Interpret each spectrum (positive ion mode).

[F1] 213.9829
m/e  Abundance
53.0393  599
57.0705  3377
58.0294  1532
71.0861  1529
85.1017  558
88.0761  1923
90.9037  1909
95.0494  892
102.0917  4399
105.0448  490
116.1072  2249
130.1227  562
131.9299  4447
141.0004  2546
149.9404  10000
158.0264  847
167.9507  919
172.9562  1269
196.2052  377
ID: Likely iron adduct ion: FeC6H9N3Cl+. It comes off at 594 s.

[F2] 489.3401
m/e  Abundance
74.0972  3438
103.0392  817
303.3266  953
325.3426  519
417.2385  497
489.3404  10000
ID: Ion formula probably C24H50NaO8+. This ion alone may not settle the call. It comes off at 593 s.

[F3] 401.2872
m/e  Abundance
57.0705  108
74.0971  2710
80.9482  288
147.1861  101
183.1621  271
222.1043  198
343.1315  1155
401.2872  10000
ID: Ion formula probably C20H42NaO6+. This ion alone may not settle the call. It comes off at 596 s.

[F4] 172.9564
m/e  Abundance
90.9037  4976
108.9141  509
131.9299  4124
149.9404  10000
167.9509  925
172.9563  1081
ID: Likely inorganic or metal-containing ion. It comes off at 594 s.

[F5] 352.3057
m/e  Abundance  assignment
57.0706  2214  C4H9+
71.0861  1670  C5H11+
74.0969  1075
80.9483  490
85.1017  1384  C6H13+
89.0602  10000
95.0859  413  C7H11+
107.0705  580  C4H11O3+
133.0861  3469
151.0966  684  C6H15O4+
177.1125  603
195.1228  3909  C8H19O5+ loss of C10H23N
322.8104  363
ID: [M+NH4]+ of C18H38O5; a weak lead is 2-[2-[2-(2-decoxyethoxy)ethoxy]ethoxy]ethanol, CCCCCCCCCCOCCOCCOCCOCCO or something close to it. Class: Organooxygen compounds. It comes off at 595 s.
Structure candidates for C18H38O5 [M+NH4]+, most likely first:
  2-[2-[2-(2-decoxyethoxy)ethoxy]ethoxy]ethanol, CCCCCCCCCCOCCOCCOCCOCCO, p=0.58
  2-[2-[2-[2-(8-methylnonoxy)ethoxy]ethoxy]ethoxy]ethanol, CC(C)CCCCCCCOCCOCCOCCOCCO, p=0.08
  other, p=0.34

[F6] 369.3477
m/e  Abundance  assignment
57.0706  1512  C4H9+
74.0970  10000  C4H12N+
89.0601  390
95.0856  393
121.0644  441  C8H9O+
165.0914  312
303.3277  404
ID: Ion formula probably C22H45N2O2+. It comes off at 593 s.

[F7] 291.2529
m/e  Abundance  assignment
57.0706  3923  C4H9+
69.0703  304
71.0861  3030  C5H11+
83.0859  323
85.1017  2688  C6H13+
89.0602  10000
107.0704  451  C4H11O3+ loss of C12H24O
119.0852  430  C9H11+ loss of C7H24O4
123.1169  437  C9H15+ loss of C7H20O4
133.0858  669
151.0960  779  C6H15O4+ loss of C10H20
161.1323  565
203.1434  1102
235.1693  1246
241.1938  315
259.2061  1366
ID: [M+H]+ of C16H34O4; a weak lead is 2-[2-(2-decoxyethoxy)ethoxy]ethanol, CCCCCCCCCCOCCOCCOCCO or something close to it. It comes off at 596 s.
Structure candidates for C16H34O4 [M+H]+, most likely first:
  2-[2-(2-decoxyethoxy)ethoxy]ethanol, CCCCCCCCCCOCCOCCOCCO, p=0.51
  2-[2-(2-decan-2-yloxyethoxy)ethoxy]ethanol, CCCCCCCCC(C)OCCOCCOCCO, p=0.04
  other, p=0.45

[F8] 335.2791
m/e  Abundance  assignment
57.0706  2427  C4H9+
71.0862  2036  C5H11+
85.1017  1816  C6H13+
89.0602  10000
107.0707  679  C4H11O3+
133.0861  2847
151.0965  492  C6H15O4+ loss of C12H24O
177.1130  308
195.1227  1281  C8H19O5+ loss of C10H20
ID: [M+H]+ of C18H38O5; a weak lead is 2-[2-[2-(2-decoxyethoxy)ethoxy]ethoxy]ethanol, CCCCCCCCCCOCCOCCOCCOCCO or something close to it. Class: Organooxygen compounds. It comes off at 594 s.
Structure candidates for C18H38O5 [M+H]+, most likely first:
  2-[2-[2-(2-decoxyethoxy)ethoxy]ethoxy]ethanol, CCCCCCCCCCOCCOCCOCCOCCO, p=0.70
  other, p=0.30

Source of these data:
Source given for the study: environmental samples
Acquired on: Q Exactive
Preparation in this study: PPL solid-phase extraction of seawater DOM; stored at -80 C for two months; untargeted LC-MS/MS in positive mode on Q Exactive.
Setting: shipboard incubation experiment
Material: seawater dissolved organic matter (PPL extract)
Method: LC-MS/MS positive mode, Q Exactive
Title: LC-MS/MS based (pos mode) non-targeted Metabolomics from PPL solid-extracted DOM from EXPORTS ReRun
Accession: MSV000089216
